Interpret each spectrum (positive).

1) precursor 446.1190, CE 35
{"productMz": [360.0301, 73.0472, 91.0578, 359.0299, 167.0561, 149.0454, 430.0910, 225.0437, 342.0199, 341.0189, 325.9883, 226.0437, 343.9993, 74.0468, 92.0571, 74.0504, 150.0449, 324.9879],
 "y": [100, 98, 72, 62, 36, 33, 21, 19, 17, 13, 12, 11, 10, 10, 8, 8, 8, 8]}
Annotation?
Likely siloxane background ion. RT = 13.0 min

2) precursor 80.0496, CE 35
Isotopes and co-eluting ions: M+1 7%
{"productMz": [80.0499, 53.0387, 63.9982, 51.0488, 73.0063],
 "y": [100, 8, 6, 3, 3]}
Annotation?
The ion is C5H6N+. A better scan would help confirm this. RT = 13.0 min

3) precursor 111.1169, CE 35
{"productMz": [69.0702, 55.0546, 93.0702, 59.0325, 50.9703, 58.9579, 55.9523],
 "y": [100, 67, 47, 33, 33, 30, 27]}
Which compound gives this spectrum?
The ion is C8H15+. The spectrum may be mixed. RT = 13.0 min

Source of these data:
Organism: Vibrio cholerae
Acquired on: Thermo Fusion Orbitrap
Sample: method: rp pos; strain: N16961 background; material: bacterial cells; sample source: Bacterial origin; factor: mutanat
Project: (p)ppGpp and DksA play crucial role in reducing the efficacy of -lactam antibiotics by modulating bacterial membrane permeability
